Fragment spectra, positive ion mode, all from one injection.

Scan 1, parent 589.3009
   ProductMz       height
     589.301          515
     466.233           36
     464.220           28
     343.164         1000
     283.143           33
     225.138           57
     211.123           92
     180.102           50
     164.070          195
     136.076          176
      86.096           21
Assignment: [M+H]+ of C33H40N4O6; best candidate, uncertain: C=CC1=C(C)C(CC2=NC(=Cc3[nH]c(CC4NC(=O)C(C)=C4CC)c(C)c3CCC(=O)O)C(CCC(=O)O)=C2C)NC1=O. Class: Tetrapyrroles and derivatives. Confidence 0.64. RT 4.8 min.
Ranked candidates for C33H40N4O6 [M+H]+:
  C=CC1=C(C)C(CC2=NC(=Cc3[nH]c(CC4NC(=O)C(C)=C4CC)c(C)c3CCC(=O)O)C(CCC(=O)O)=C2C)NC1=O (0.64)
  other (0.36)
Assigned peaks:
  136.076: C8H10NO+
  164.070: C9H10NO2+
  180.102: C10H14NO2+
  211.123: C14H15N2+
  225.138: C15H17N2+
  343.164: C19H23N2O4+
  589.301: C33H41N4O6+ (precursor)

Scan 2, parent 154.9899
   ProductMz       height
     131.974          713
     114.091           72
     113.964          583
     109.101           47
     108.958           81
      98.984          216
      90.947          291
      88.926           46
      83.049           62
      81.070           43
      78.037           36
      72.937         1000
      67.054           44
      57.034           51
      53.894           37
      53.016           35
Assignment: Reads as inorganic or metal-containing ion. Confidence 0.80. RT 4.8 min.

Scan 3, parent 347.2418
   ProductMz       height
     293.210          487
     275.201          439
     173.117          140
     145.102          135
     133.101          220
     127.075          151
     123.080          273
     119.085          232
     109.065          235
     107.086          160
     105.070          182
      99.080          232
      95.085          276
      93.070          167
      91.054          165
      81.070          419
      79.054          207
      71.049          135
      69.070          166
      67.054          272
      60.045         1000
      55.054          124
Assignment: Ion formula probably C18H35O6+. Confidence 0.76. RT 4.8 min.
Assigned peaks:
  55.054: C4H7+
  67.054: C5H7+
  69.070: C5H9+
  71.049: C4H7O+
  79.054: C6H7+
  81.070: C6H9+
  91.054: C7H7+
  93.070: C7H9+
  95.085: C7H11+
  99.080: C6H11O+
  105.070: C8H9+
  107.086: C8H11+
  109.065: C7H9O+
  119.085: C9H11+
  123.080: C8H11O+
  127.075: C7H11O2+
  133.101: C10H13+
  145.102: C11H13+
  173.117: C9H17O3+ loss of C9H18O3
  275.201: C18H27O2+ loss of H8O4
  293.210: C18H29O3+ loss of 3 H2O

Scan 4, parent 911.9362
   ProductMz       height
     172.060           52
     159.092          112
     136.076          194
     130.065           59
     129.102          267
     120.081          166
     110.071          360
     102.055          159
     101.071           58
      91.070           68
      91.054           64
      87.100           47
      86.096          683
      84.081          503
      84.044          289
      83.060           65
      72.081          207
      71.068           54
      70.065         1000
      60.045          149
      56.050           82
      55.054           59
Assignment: By mass alone: 159.092 C10H11N2+, 136.076 C8H10NO+, 130.065 C9H8N+, 129.102 C6H13N2O+, 120.081 C8H10N+, 110.071 C5H8N3+, 102.055 C4H8NO2+, 101.071 C4H9N2O+, 91.054 C7H7+, 86.096 C5H12N+, 84.081 C5H10N+, 84.044 C4H6NO+, 83.060 C4H7N2+, 72.081 C4H10N+, 70.065 C4H8N+, 60.045 C2H6NO+, 56.050 C3H6N+, 55.054 C4H7+. RT 4.9 min.

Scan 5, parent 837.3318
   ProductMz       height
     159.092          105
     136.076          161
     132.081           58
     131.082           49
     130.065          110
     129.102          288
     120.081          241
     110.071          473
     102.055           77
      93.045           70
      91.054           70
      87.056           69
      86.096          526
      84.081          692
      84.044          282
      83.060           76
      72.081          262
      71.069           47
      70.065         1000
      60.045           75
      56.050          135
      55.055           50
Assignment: By mass alone: 159.092 C10H11N2+, 136.076 C8H10NO+, 132.081 C9H10N+, 130.065 C9H8N+, 129.102 C6H13N2O+, 120.081 C8H10N+, 110.071 C5H8N3+, 102.055 C4H8NO2+, 93.045 C5H5N2+, 91.054 C7H7+, 87.056 C3H7N2O+, 86.096 C5H12N+, 84.081 C5H10N+, 84.044 C4H6NO+, 83.060 C4H7N2+, 72.081 C4H10N+, 70.065 C4H8N+, 60.045 C2H6NO+, 56.050 C3H6N+. RT 4.9 min.

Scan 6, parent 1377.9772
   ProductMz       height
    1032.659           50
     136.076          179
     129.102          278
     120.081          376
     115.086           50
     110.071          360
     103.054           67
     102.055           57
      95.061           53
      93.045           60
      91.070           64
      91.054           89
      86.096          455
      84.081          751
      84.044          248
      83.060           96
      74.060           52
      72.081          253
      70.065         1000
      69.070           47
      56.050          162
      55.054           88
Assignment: By mass alone: 136.076 C8H10NO+, 129.102 C6H13N2O+, 120.081 C8H10N+, 115.086 C5H11N2O+, 110.071 C5H8N3+, 103.054 C8H7+, 102.055 C4H8NO2+, 95.061 C5H7N2+, 93.045 C5H5N2+, 91.054 C7H7+, 86.096 C5H12N+, 84.081 C5H10N+, 84.044 C4H6NO+, 83.060 C4H7N2+, 74.060 C3H8NO+, 72.081 C4H10N+, 70.065 C4H8N+, 56.050 C3H6N+, 55.054 C4H7+. RT 4.9 min.

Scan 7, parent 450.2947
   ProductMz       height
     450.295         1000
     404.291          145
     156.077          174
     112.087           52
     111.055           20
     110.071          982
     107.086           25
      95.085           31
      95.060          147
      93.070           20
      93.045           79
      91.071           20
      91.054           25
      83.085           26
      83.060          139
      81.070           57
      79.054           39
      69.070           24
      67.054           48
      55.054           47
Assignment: C24H40N3O5+; most likely C24H39N3O5 as [M+H]+. No structure assigned. Confidence 0.79. RT 4.9 min.
Assigned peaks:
  55.054: C4H7+
  67.054: C5H7+
  81.070: C6H9+
  83.060: C4H7N2+
  93.045: C5H5N2+
  95.060: C5H7N2+
  110.071: C5H8N3+
  112.087: C5H10N3+
  156.077: C6H10N3O2+
  404.291: C23H38N3O3+ loss of CH2O2
  450.295: C24H40N3O5+ (precursor)

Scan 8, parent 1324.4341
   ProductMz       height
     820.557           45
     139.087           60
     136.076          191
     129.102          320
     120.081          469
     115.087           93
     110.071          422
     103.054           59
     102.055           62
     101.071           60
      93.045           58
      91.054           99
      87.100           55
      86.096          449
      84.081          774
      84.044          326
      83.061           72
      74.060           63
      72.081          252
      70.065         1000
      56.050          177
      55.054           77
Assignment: By mass alone: 136.076 C8H10NO+, 129.102 C6H13N2O+, 120.081 C8H10N+, 115.087 C5H11N2O+, 110.071 C5H8N3+, 103.054 C8H7+, 102.055 C4H8NO2+, 101.071 C4H9N2O+, 93.045 C5H5N2+, 91.054 C7H7+, 86.096 C5H12N+, 84.081 C5H10N+, 84.044 C4H6NO+, 83.061 C4H7N2+, 74.060 C3H8NO+, 72.081 C4H10N+, 70.065 C4H8N+, 56.050 C3H6N+, 55.054 C4H7+. RT 4.9 min.

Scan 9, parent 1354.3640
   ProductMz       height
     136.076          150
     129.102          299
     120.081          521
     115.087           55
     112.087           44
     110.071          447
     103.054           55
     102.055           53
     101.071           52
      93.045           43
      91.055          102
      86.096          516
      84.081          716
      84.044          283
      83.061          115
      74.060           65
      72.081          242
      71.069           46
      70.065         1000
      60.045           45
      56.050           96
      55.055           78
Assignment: By mass alone: 136.076 C8H10NO+, 129.102 C6H13N2O+, 120.081 C8H10N+, 115.087 C5H11N2O+, 110.071 C5H8N3+, 103.054 C8H7+, 102.055 C4H8NO2+, 101.071 C4H9N2O+, 91.055 C7H7+, 86.096 C5H12N+, 84.081 C5H10N+, 84.044 C4H6NO+, 83.061 C4H7N2+, 74.060 C3H8NO+, 72.081 C4H10N+, 70.065 C4H8N+, 56.050 C3H6N+, 55.055 C4H7+. RT 4.9 min.

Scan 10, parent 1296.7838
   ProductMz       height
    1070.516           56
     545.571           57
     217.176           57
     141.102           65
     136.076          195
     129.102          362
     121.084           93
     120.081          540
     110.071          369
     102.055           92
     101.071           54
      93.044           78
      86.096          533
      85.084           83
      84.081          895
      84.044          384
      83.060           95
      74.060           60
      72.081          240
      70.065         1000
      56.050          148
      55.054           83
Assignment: By mass alone: 141.102 C7H13N2O+, 136.076 C8H10NO+, 129.102 C6H13N2O+, 120.081 C8H10N+, 110.071 C5H8N3+, 102.055 C4H8NO2+, 101.071 C4H9N2O+, 93.044 C5H5N2+, 86.096 C5H12N+, 84.081 C5H10N+, 84.044 C4H6NO+, 83.060 C4H7N2+, 74.060 C3H8NO+, 72.081 C4H10N+, 70.065 C4H8N+, 56.050 C3H6N+, 55.054 C4H7+. RT 4.9 min.

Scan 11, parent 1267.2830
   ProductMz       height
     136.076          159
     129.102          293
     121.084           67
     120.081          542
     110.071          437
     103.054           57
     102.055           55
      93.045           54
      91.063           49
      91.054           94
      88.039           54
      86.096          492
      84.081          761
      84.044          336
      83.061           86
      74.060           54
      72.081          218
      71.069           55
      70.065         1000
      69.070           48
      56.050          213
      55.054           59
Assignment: By mass alone: 136.076 C8H10NO+, 129.102 C6H13N2O+, 120.081 C8H10N+, 110.071 C5H8N3+, 103.054 C8H7+, 102.055 C4H8NO2+, 93.045 C5H5N2+, 91.054 C7H7+, 88.039 C3H6NO2+, 86.096 C5H12N+, 84.081 C5H10N+, 84.044 C4H6NO+, 83.061 C4H7N2+, 74.060 C3H8NO+, 72.081 C4H10N+, 70.065 C4H8N+, 56.050 C3H6N+, 55.054 C4H7+. RT 4.9 min.

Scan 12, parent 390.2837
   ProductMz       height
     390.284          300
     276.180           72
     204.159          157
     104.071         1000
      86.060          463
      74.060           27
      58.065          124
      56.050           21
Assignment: Ion formula probably C20H40NO6+. This scan alone may not settle the call. Confidence 0.73. RT 4.9 min.
Assigned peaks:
  58.065: C3H8N+
  86.060: C4H8NO+
  104.071: C4H10NO2+
  204.159: C10H22NO3+ loss of C10H18O3
  276.180: C13H26NO5+ loss of C7H14O
  390.284: C20H40NO6+ (precursor)

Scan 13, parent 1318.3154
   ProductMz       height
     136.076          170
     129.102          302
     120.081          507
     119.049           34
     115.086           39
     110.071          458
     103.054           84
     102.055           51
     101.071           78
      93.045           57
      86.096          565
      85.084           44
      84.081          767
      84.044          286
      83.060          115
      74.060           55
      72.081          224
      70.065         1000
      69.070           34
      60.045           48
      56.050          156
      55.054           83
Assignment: By mass alone: 136.076 C8H10NO+, 129.102 C6H13N2O+, 120.081 C8H10N+, 110.071 C5H8N3+, 103.054 C8H7+, 102.055 C4H8NO2+, 101.071 C4H9N2O+, 93.045 C5H5N2+, 86.096 C5H12N+, 84.081 C5H10N+, 84.044 C4H6NO+, 83.060 C4H7N2+, 74.060 C3H8NO+, 72.081 C4H10N+, 70.065 C4H8N+, 56.050 C3H6N+, 55.054 C4H7+. RT 4.9 min.

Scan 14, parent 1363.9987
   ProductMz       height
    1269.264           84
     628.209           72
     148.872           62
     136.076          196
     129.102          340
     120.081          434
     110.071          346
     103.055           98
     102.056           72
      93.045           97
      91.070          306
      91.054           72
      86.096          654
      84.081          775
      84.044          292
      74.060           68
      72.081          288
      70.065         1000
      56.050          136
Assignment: By mass alone: 136.076 C8H10NO+, 129.102 C6H13N2O+, 120.081 C8H10N+, 110.071 C5H8N3+, 103.055 C8H7+, 93.045 C5H5N2+, 91.054 C7H7+, 86.096 C5H12N+, 84.081 C5H10N+, 84.044 C4H6NO+, 74.060 C3H8NO+, 72.081 C4H10N+, 70.065 C4H8N+, 56.050 C3H6N+. RT 4.9 min.

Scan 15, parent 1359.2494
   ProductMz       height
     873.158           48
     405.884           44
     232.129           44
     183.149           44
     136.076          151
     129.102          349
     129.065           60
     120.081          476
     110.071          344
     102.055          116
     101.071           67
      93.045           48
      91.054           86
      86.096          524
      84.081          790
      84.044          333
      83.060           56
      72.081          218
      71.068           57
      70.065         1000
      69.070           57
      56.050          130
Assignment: By mass alone: 136.076 C8H10NO+, 129.102 C6H13N2O+, 129.065 C5H9N2O2+, 120.081 C8H10N+, 110.071 C5H8N3+, 102.055 C4H8NO2+, 101.071 C4H9N2O+, 91.054 C7H7+, 86.096 C5H12N+, 84.081 C5H10N+, 84.044 C4H6NO+, 83.060 C4H7N2+, 72.081 C4H10N+, 70.065 C4H8N+, 69.070 C5H9+, 56.050 C3H6N+. RT 4.9 min.

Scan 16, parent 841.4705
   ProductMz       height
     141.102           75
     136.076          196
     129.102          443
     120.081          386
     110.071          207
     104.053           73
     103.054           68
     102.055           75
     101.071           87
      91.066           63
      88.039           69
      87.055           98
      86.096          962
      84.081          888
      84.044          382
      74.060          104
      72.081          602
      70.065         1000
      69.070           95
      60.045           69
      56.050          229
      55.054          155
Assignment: By mass alone: 141.102 C7H13N2O+, 136.076 C8H10NO+, 129.102 C6H13N2O+, 120.081 C8H10N+, 110.071 C5H8N3+, 103.054 C8H7+, 102.055 C4H8NO2+, 101.071 C4H9N2O+, 88.039 C3H6NO2+, 87.055 C3H7N2O+, 86.096 C5H12N+, 84.081 C5H10N+, 84.044 C4H6NO+, 74.060 C3H8NO+, 72.081 C4H10N+, 70.065 C4H8N+, 69.070 C5H9+, 60.045 C2H6NO+, 56.050 C3H6N+, 55.054 C4H7+. RT 4.9 min.

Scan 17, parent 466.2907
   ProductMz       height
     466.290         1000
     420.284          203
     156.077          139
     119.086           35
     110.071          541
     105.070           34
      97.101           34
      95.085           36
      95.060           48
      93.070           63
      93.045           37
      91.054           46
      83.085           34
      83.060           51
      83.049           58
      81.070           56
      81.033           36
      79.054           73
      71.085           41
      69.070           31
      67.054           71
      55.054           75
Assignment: Ion formula probably C24H40N3O6+. Confidence 0.64. RT 4.9 min.
Assigned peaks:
  55.054: C4H7+
  67.054: C5H7+
  69.070: C5H9+
  71.085: C5H11+
  79.054: C6H7+
  81.033: C5H5O+
  81.070: C6H9+
  83.049: C5H7O+
  83.060: C4H7N2+
  83.085: C6H11+
  91.054: C7H7+
  93.045: C5H5N2+
  93.070: C7H9+
  95.060: C5H7N2+
  95.085: C7H11+
  97.101: C7H13+
  105.070: C8H9+
  110.071: C5H8N3+
  119.086: C9H11+
  156.077: C6H10N3O2+
  420.284: C23H38N3O4+ loss of CH2O2
  466.290: C24H40N3O6+ (precursor)

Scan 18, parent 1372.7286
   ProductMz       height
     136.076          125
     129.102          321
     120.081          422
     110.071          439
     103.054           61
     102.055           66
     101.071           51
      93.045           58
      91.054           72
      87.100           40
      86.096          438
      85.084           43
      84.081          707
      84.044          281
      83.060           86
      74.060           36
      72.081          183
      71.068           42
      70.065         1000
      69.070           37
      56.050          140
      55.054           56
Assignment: By mass alone: 136.076 C8H10NO+, 129.102 C6H13N2O+, 120.081 C8H10N+, 110.071 C5H8N3+, 103.054 C8H7+, 102.055 C4H8NO2+, 101.071 C4H9N2O+, 93.045 C5H5N2+, 91.054 C7H7+, 86.096 C5H12N+, 84.081 C5H10N+, 84.044 C4H6NO+, 83.060 C4H7N2+, 72.081 C4H10N+, 70.065 C4H8N+, 56.050 C3H6N+, 55.054 C4H7+. RT 4.9 min.

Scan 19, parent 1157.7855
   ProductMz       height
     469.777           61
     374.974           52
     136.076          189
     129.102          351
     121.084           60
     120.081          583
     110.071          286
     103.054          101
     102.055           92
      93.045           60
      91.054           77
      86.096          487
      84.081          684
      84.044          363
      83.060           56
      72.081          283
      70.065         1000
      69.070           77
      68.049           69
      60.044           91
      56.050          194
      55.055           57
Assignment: Ion formula probably C58H106N10NaO12+. This ion alone may not settle the call. Confidence 0.61. RT 4.9 min.
Assigned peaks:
  55.055: C4H7+
  56.050: C3H6N+
  60.044: C2H6NO+
  68.049: C4H6N+
  69.070: C5H9+
  70.065: C4H8N+
  72.081: C4H10N+
  83.060: C4H7N2+
  84.044: C4H6NO+
  84.081: C5H10N+
  86.096: C5H12N+
  91.054: C7H7+
  93.045: C5H5N2+
  102.055: C4H8NO2+
  103.054: C8H7+
  110.071: C5H8N3+
  120.081: C8H10N+
  129.102: C6H13N2O+
  136.076: C8H10NO+

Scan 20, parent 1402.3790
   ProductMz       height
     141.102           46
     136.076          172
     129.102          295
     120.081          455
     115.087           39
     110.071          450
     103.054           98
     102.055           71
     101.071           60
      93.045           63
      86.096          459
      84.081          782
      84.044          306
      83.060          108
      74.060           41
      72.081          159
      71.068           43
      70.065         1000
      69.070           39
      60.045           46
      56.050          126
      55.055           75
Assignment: By mass alone: 136.076 C8H10NO+, 129.102 C6H13N2O+, 120.081 C8H10N+, 110.071 C5H8N3+, 103.054 C8H7+, 102.055 C4H8NO2+, 101.071 C4H9N2O+, 93.045 C5H5N2+, 86.096 C5H12N+, 84.081 C5H10N+, 84.044 C4H6NO+, 83.060 C4H7N2+, 72.081 C4H10N+, 70.065 C4H8N+, 56.050 C3H6N+, 55.055 C4H7+. RT 4.9 min.

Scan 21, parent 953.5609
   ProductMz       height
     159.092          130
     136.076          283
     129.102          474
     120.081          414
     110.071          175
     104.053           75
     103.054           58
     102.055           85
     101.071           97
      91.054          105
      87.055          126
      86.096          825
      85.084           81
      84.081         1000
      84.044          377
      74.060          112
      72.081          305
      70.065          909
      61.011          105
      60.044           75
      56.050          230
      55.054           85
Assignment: By mass alone: 159.092 C10H11N2+, 136.076 C8H10NO+, 129.102 C6H13N2O+, 120.081 C8H10N+, 110.071 C5H8N3+, 103.054 C8H7+, 102.055 C4H8NO2+, 101.071 C4H9N2O+, 91.054 C7H7+, 87.055 C3H7N2O+, 86.096 C5H12N+, 84.081 C5H10N+, 84.044 C4H6NO+, 74.060 C3H8NO+, 72.081 C4H10N+, 70.065 C4H8N+, 60.044 C2H6NO+, 56.050 C3H6N+, 55.054 C4H7+. RT 4.9 min.

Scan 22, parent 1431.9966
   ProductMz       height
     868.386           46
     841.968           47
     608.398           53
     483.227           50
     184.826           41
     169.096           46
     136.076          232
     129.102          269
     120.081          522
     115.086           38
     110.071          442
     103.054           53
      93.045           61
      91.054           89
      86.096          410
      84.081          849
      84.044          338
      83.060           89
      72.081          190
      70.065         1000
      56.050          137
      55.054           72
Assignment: By mass alone: 136.076 C8H10NO+, 129.102 C6H13N2O+, 120.081 C8H10N+, 110.071 C5H8N3+, 103.054 C8H7+, 93.045 C5H5N2+, 91.054 C7H7+, 86.096 C5H12N+, 84.081 C5H10N+, 84.044 C4H6NO+, 83.060 C4H7N2+, 72.081 C4H10N+, 70.065 C4H8N+, 56.050 C3H6N+, 55.054 C4H7+. RT 4.9 min.

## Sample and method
Sample origin: Mus musculus
MS platform: Q Exactive
Extract: 70% methanol
Material: cecum
Dataset: BAAT knockout mouse metabolome
